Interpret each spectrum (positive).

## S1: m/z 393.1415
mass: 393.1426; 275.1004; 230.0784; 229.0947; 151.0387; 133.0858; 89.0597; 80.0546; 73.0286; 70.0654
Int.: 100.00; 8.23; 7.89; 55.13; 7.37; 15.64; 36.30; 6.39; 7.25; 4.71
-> Candidate ion formulas, none certain: C17H21N4O7+ (score 0.11, explains 92%). Low-mass fragments fit 133.0858 C6H13O3+, 89.0597 C4H9O2+, 73.0286 C3H5O2+, 70.0654 C4H8N+. Often a marker: 133.0858 (polyethylene glycol unit), 89.0597 (polyethylene glycol unit); isomers are possible. It comes off at 3.3 min.

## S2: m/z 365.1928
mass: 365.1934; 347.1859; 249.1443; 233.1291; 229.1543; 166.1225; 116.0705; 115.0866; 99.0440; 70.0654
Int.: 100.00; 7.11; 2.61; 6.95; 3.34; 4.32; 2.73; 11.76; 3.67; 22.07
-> Low-mass fragments fit 166.1225 C10H16NO+, 116.0705 C5H10NO2+, 115.0866 C5H11N2O+, 99.0440 C5H7O2+, 70.0654 C4H8N+. Often a marker: 70.0654 (proline immonium); isomers are possible. It comes off at 3.4 min.

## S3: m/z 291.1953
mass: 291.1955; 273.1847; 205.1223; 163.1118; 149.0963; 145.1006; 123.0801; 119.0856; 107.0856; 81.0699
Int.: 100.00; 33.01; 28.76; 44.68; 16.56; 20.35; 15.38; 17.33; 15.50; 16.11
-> Precursor loses H2O to 273.1847. Low-mass fragments fit 163.1118 C11H15O+, 149.0963 C10H13O+, 123.0801 C8H11O+, 119.0856 C9H11+, 107.0856 C8H11+, 81.0699 C6H9+. It comes off at 3.4 min.

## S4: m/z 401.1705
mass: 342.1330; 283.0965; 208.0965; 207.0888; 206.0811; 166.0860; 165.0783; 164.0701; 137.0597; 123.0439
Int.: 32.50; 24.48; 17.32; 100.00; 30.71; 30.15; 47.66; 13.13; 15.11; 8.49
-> C21H25N2O6+; most likely C21H24N2O6 as [M+H]+. No structure assigned. Estimated probability 0.79. It comes off at 3.5 min.
Peak assignments: 342.1330 C19H20NO5+; 283.0965 C17H15O4+; 208.0965 C11H14NO3+; 207.0888 C11H13NO3+•; 206.0811 C11H12NO3+; 166.0860 C9H12NO2+; 165.0783 C9H11NO2+•; 164.0701 C9H10NO2+; 137.0597 C8H9O2+; 123.0439 C7H7O2+

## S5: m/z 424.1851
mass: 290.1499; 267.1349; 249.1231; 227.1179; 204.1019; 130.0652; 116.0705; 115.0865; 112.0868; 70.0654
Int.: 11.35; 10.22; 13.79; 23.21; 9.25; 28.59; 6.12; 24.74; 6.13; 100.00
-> Low-mass fragments fit 130.0652 C9H8N+, 116.0705 C5H10NO2+, 115.0865 C5H11N2O+, 112.0868 C5H10N3+, 70.0654 C4H8N+. Often a marker: 130.0652 (indole methylene), 70.0654 (proline immonium); isomers are possible. It comes off at 3.5 min.

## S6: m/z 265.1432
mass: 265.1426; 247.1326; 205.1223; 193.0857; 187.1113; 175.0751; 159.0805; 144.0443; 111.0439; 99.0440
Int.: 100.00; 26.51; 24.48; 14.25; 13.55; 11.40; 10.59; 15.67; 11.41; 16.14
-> Precursor loses H2O to 247.1326, C2H4O2 to 205.1223. Low-mass fragments fit 111.0439 C6H7O2+, 99.0440 C5H7O2+. It comes off at 3.5 min.

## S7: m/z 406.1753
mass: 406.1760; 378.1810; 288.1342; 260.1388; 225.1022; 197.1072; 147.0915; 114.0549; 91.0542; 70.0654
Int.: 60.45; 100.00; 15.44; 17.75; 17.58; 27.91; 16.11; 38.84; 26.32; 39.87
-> Candidate ion formulas, none certain: C23H24N3O4+ (score 0.31, explains 100%). Precursor loses CO to 378.1810. Low-mass fragments fit 147.0915 C9H11N2+, 114.0549 C5H8NO2+, 91.0542 C7H7+, 70.0654 C4H8N+. Often a marker: 91.0542 (benzyl or tropylium), 70.0654 (proline immonium); isomers are possible. It comes off at 3.5 min.

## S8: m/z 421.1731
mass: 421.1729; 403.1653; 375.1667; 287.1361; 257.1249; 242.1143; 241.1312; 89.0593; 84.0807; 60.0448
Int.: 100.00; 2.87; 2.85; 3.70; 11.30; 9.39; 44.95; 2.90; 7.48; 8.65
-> C22H26N2NaO5+; most likely C22H26N2O5 as [M+Na]+. No structure assigned. Estimated probability 0.88. It comes off at 3.6 min.
Peak assignments: 421.1729 C22H26N2NaO5+ (precursor); 375.1667 C21H24N2NaO3+; 287.1361 C14H20N2NaO3+; 257.1249 C12H19NO5+•; 242.1143 C13H17NNaO2+; 241.1312 C13H18N2NaO+; 84.0807 C5H10N+; 60.0448 C2H6NO+

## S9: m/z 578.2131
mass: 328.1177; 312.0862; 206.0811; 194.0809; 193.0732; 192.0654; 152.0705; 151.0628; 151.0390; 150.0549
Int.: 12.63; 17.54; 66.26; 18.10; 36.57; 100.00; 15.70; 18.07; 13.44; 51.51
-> Tentatively CC(=O)NCCc1ccc2c(c1)OC(c1ccc3c(c1)OC(NC(C)=O)C(c1ccc(O)c(O)c1)O3)C(NC(C)=O)O2 or a related isomer (C30H31N3O9, [M+H]+). Likely class: Benzodioxanes. Estimated probability 0.51. It comes off at 3.6 min.
Candidates for C30H31N3O9 [M+H]+, with the chance of each: CC(=O)NCCc1ccc2c(c1)OC(NC(C)=O)C(c1ccc3c(c1)OC(NC(C)=O)C(c1ccc(O)c(O)c1)O3)O2 (11%); CC(=O)NCCc1ccc2c(c1)OC(c1ccc3c(c1)OC(NC(C)=O)C(c1ccc(O)c(O)c1)O3)C(NC(C)=O)O2 (11%); CC(=O)NCCc1ccc2c(c1)OC(c1ccc3c(c1)OC(c1ccc(O)c(O)c1)C(NC(C)=O)O3)C(NC(C)=O)O2 (11%); CC(=O)NCCc1ccc2c(c1)OC(NC(C)=O)C(c1ccc3c(c1)OC(c1ccc(O)c(O)c1)C(NC(C)=O)O3)O2 (10%); other (57%)
Peak assignments: 328.1177 C18H18NO5+; 312.0862 C17H14NO5+; 206.0811 C11H12NO3+; 194.0809 C10H12NO3+; 193.0732 C10H11NO3+•; 192.0654 C10H10NO3+; 152.0705 C8H10NO2+; 151.0628 C8H9NO2+•; 151.0390 C8H7O3+; 150.0549 C8H8NO2+

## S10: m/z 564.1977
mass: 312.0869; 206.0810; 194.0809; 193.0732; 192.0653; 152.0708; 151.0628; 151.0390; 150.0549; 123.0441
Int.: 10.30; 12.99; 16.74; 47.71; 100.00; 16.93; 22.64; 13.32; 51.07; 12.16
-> Candidate ion formulas, none certain: C29H30N3O9+ (score 0.25, explains 97%). Low-mass fragments fit 152.0708 C8H10NO2+, 123.0441 C7H7O2+. It comes off at 3.6 min.

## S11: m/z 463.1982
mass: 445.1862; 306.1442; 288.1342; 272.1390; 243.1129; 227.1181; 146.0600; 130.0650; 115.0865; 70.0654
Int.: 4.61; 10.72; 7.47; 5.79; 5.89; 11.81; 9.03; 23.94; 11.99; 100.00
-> C25H27N4O5+; most likely C25H26N4O5 as [M+H]+. No structure assigned. Estimated probability 0.71. It comes off at 3.6 min.
Peak assignments: 445.1862 C25H25N4O4+; 306.1442 C15H20N3O4+; 288.1342 C15H18N3O3+; 272.1390 C15H18N3O2+; 243.1129 C14H15N2O2+; 227.1181 C14H15N2O+; 146.0600 C9H8NO+; 130.0650 C9H8N+; 115.0865 C5H11N2O+; 70.0654 C4H8N+

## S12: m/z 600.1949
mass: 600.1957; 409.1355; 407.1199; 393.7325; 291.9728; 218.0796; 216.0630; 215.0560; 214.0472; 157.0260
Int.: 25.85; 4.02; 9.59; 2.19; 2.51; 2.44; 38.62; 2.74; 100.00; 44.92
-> Ion formula probably C30H31N3NaO9+. Estimated probability 0.51. It comes off at 3.7 min.
Candidates for C30H31N3O9 [M+Na]+, with the chance of each: CC(=O)NCCc1ccc2c(c1)OC(c1ccc3c(c1)OC(c1ccc(O)c(O)c1)C(NC(C)=O)O3)C(NC(C)=O)O2 (10%); CC(=O)NCCc1ccc2c(c1)OC(NC(C)=O)C(c1ccc3c(c1)OC(NC(C)=O)C(c1ccc(O)c(O)c1)O3)O2 (7%); CC(=O)NCCc1ccc2c(c1)OC(NC(C)=O)C(c1ccc3c(c1)OC(c1ccc(O)c(O)c1)C(NC(C)=O)O3)O2 (5%); CC(=O)NCCc1ccc2c(c1)OC(c1ccc3c(c1)OC(NC(C)=O)C(c1ccc(O)c(O)c1)O3)C(NC(C)=O)O2 (4%); other (74%)
Peak assignments: 600.1957 C30H31N3NaO9+ (precursor); 407.1199 C20H20N2NaO6+; 216.0630 C10H11NNaO3+; 214.0472 C10H9NNaO3+; 157.0260 C8H6NaO2+

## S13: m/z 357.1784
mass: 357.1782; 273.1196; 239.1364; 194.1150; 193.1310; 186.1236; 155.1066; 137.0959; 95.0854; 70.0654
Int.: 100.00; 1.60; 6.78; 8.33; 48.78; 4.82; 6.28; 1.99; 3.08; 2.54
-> C18H26N2NaO4+; most likely C18H26N2O4 as [M+Na]+. No structure assigned. Estimated probability 0.76. It comes off at 3.7 min.
Peak assignments: 357.1782 C18H26N2NaO4+ (precursor); 239.1364 C10H20N2NaO3+; 194.1150 C9H17NNaO2+; 193.1310 C9H18N2NaO+; 155.1066 C9H15O2+; 137.0959 C9H13O+; 95.0854 C7H11+; 70.0654 C4H8N+

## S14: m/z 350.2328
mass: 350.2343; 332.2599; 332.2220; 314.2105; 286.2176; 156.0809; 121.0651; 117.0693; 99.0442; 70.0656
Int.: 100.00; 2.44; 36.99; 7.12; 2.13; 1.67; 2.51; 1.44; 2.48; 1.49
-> C20H32NO4+; most likely C20H31NO4 as [M+H]+. No structure assigned. Estimated probability 0.89. It comes off at 3.7 min.
Candidates for C20H31NO4 [M+H]+, with the chance of each: CC12CC3(CCC4C(C)(C(=O)O)CCCC4(C)C3CC1O)CC(=O)N2 (10%); other (90%)
Peak assignments: 350.2343 C20H32NO4+ (precursor); 332.2220 C20H30NO3+; 314.2105 C20H28NO2+; 156.0809 C11H10N+; 121.0651 C8H9O+; 99.0442 C5H7O2+; 70.0656 C4H8N+

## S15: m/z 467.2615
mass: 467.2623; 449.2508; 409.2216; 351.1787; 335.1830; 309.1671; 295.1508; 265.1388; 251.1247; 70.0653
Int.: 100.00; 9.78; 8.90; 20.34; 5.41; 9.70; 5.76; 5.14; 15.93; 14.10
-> Precursor loses H2O to 449.2508. Low-mass fragments fit 70.0653 C4H8N+. Often a marker: 70.0653 (proline immonium); isomers are possible. It comes off at 3.7 min.

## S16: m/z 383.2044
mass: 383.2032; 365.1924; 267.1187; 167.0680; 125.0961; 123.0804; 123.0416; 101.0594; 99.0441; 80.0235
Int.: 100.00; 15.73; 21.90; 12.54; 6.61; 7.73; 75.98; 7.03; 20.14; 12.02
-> Ion formula probably C18H32NaO7+. This scan alone may not settle the call. Estimated probability 0.76. It comes off at 3.7 min.
Peak assignments: 383.2032 C18H32NaO7+ (precursor); 365.1924 C18H30NaO6+; 167.0680 C7H12NaO3+; 125.0961 C8H13O+; 123.0804 C8H11O+; 123.0416 C5H8NaO2+; 101.0594 C5H9O2+; 99.0441 C5H7O2+

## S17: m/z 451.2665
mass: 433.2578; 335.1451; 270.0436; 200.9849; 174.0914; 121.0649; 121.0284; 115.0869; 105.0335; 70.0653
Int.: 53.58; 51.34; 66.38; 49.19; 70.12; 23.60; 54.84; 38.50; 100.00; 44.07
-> Low-mass fragments fit 121.0649 C8H9O+, 115.0869 C5H11N2O+, 70.0653 C4H8N+. Often a marker: 70.0653 (proline immonium); isomers are possible. It comes off at 3.7 min.

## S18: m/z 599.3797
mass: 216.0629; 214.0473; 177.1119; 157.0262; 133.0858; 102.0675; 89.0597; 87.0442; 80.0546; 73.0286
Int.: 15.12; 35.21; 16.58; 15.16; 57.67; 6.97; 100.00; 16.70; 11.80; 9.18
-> Low-mass fragments fit 133.0858 C6H13O3+, 89.0597 C4H9O2+, 87.0442 C4H7O2+, 73.0286 C3H5O2+. Often a marker: 133.0858 (polyethylene glycol unit), 89.0597 (polyethylene glycol unit); isomers are possible. It comes off at 3.7 min.

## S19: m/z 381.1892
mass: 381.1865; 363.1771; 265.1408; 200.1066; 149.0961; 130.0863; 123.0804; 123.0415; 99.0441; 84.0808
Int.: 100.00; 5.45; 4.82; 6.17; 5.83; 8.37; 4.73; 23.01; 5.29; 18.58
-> Low-mass fragments fit 149.0961 C10H13O+, 130.0863 C6H12NO2+, 123.0804 C8H11O+, 99.0441 C5H7O2+, 84.0808 C5H10N+. Often a marker: 84.0808 (lysine or pipecolate immonium); isomers are possible. It comes off at 3.7 min.

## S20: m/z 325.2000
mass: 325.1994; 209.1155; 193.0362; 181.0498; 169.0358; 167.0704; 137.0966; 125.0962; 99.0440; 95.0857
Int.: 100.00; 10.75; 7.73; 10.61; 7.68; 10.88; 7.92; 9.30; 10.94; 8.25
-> Ion formula probably C18H29O5+. This scan alone may not settle the call. Estimated probability 0.81. It comes off at 3.8 min.
Peak assignments: 325.1994 C18H29O5+ (precursor); 181.0498 C9H9O4+; 167.0704 C9H11O3+; 137.0966 C9H13O+; 125.0962 C8H13O+; 99.0440 C5H7O2+; 95.0857 C7H11+

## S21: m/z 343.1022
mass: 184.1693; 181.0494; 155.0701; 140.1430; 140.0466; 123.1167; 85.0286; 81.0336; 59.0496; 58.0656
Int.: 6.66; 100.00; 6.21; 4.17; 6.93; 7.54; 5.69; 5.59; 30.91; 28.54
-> Tentatively COc1cc(C(=O)OCC2OC(O)C(O)C(O)C2O)cc(OC)c1O or a related isomer (C15H20O10, [M+H-H2O]+). Estimated probability 0.67. It comes off at 3.8 min.
Candidates for C15H20O10 [M+H-H2O]+, with the chance of each: COc1cc(C(=O)OCC2OC(O)C(O)C(O)C2O)cc(OC)c1O (67%); Benzoic acid + 1O, 2MeO, O-Hex, COc1cc(C(=O)OC2OC(CO)C(O)C(O)C2O)cc(OC)c1O (5%); other (28%)
Peak assignments: 181.0494 C9H9O4+; 155.0701 C8H11O3+; 123.1167 C9H15+; 85.0286 C4H5O2+; 81.0336 C5H5O+; 59.0496 C3H7O+

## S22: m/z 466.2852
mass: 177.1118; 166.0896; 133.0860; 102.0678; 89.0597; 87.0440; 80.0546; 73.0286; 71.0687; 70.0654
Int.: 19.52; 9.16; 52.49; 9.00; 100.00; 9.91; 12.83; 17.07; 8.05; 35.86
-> Low-mass fragments fit 133.0860 C6H13O3+, 89.0597 C4H9O2+, 87.0440 C4H7O2+, 73.0286 C3H5O2+, 70.0654 C4H8N+. Often a marker: 133.0860 (polyethylene glycol unit), 89.0597 (polyethylene glycol unit), 70.0654 (proline immonium); isomers are possible. It comes off at 3.8 min.

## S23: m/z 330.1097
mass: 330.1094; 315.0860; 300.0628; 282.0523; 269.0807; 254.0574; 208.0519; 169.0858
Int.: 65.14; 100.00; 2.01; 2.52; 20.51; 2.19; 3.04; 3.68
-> Reads as metal adduct ion. Estimated probability 0.59. It comes off at 3.9 min.

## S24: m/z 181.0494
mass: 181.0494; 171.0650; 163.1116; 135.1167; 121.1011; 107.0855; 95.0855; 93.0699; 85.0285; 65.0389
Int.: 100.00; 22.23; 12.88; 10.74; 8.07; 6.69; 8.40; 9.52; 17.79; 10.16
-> Tentatively Syringic acid, COc1cc(C(=O)O)cc(OC)c1O (C9H10O5, [M+H-H2O]+). Estimated probability 0.55. It comes off at 3.9 min.
Candidates for C9H10O5 [M+H-H2O]+, with the chance of each: Syringic acid, COc1cc(C(=O)O)cc(OC)c1O (55%); 3-Hydroxy-4,5-dimethoxybenzoic acid, COc1cc(C(=O)O)cc(O)c1OC (5%); other (40%)
Peak assignments: 181.0494 C9H9O4+ (precursor); 93.0699 C7H9+; 85.0285 C4H5O2+; 65.0389 C5H5+

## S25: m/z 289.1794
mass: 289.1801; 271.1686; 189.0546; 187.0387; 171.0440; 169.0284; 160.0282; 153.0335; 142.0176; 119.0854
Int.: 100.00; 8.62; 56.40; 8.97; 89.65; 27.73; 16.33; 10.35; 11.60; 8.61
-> Ion formula probably C18H25O3+. It comes off at 4.0 min.

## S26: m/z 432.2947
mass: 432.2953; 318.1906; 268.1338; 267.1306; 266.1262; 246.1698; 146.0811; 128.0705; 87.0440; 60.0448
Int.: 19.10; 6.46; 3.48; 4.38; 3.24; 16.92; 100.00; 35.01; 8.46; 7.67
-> Candidate ion formulas, none certain: C22H42NO7+ (score 0.48, explains 87%). Low-mass fragments fit 146.0811 C6H12NO3+, 128.0705 C6H10NO2+, 87.0440 C4H7O2+, 60.0448 C2H6NO+. It comes off at 4.0 min.

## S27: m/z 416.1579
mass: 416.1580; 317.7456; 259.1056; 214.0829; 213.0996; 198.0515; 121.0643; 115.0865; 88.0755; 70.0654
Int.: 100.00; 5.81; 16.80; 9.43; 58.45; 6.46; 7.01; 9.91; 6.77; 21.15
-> Ion formula probably C22H23N3NaO4+. Estimated probability 0.71. It comes off at 4.0 min.
Peak assignments: 416.1580 C22H23N3NaO4+ (precursor); 259.1056 C12H16N2NaO3+; 213.0996 C11H14N2NaO+; 121.0643 C8H9O+; 115.0865 C5H11N2O+; 88.0755 C4H10NO+; 70.0654 C4H8N+

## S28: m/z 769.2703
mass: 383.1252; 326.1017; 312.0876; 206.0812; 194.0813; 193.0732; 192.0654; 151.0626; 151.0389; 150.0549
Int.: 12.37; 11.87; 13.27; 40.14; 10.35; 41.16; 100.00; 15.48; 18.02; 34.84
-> Unassigned. It comes off at 4.0 min.

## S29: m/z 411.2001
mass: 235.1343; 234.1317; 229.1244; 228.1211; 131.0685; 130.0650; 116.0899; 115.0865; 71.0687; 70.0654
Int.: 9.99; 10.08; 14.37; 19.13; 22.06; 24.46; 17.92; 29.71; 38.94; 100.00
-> Low-mass fragments fit 130.0650 C9H8N+, 115.0865 C5H11N2O+, 70.0654 C4H8N+. Often a marker: 130.0650 (indole methylene), 70.0654 (proline immonium); isomers are possible. It comes off at 4.0 min.

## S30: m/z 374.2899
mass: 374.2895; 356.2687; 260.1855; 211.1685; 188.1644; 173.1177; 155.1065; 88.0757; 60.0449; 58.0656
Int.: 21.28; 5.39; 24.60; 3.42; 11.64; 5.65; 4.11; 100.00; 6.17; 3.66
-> C20H40NO5+; most likely C20H39NO5 as [M+H]+. No structure assigned. Estimated probability 0.77. It comes off at 4.0 min.
Peak assignments: 374.2895 C20H40NO5+ (precursor); 260.1855 C13H26NO4+; 188.1644 C10H22NO2+; 173.1177 C9H17O3+; 155.1065 C9H15O2+; 88.0757 C4H10NO+; 60.0449 C2H6NO+

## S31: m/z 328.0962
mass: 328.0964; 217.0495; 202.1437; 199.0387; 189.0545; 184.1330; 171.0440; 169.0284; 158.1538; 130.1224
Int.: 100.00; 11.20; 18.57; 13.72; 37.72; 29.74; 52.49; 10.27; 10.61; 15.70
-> Candidate ion formulas, none certain: C13H18N3O5S+ (score 0.83, explains 70%). The first would be C13H17N3O5S as [M+H]+. Under C13H18N3O5S+: peaks explained: 217.0495 C12H9O4+, 189.0545 C11H9O3+, 184.1330 C10H18NO2+. It comes off at 4.0 min.

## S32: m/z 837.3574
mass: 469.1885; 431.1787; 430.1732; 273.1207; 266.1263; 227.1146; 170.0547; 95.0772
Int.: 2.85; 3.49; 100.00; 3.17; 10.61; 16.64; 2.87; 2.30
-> C46H50N6NaO8+; most likely C23H25N3O4 as [2M+Na]+. No structure assigned. This ion alone may not settle the call. Estimated probability 0.90. It comes off at 4.0 min.
Peak assignments: 266.1263 C14H17N3NaO+

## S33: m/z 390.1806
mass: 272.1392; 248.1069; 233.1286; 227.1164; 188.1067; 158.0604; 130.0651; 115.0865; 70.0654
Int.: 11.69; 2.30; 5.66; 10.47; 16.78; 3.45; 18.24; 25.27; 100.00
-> Candidate ion formulas, none certain: C23H24N3O3+ (score 0.37, explains 89%); C15H28N5O5S+ (score 0.10, explains 100%). Low-mass fragments fit 130.0651 C9H8N+, 115.0865 C5H11N2O+, 70.0654 C4H8N+. Often a marker: 130.0651 (indole methylene), 70.0654 (proline immonium); isomers are possible. It comes off at 4.0 min.

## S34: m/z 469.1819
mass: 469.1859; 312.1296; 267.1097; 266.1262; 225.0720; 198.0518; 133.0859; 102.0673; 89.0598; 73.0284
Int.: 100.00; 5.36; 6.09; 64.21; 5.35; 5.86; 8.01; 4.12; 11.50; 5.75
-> Low-mass fragments fit 133.0859 C6H13O3+, 89.0598 C4H9O2+, 73.0284 C3H5O2+. Often a marker: 89.0598 (polyethylene glycol unit); isomers are possible. It comes off at 4.1 min.

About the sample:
Source given for the study: environmental samples
Instrument: Q Exactive
Preparation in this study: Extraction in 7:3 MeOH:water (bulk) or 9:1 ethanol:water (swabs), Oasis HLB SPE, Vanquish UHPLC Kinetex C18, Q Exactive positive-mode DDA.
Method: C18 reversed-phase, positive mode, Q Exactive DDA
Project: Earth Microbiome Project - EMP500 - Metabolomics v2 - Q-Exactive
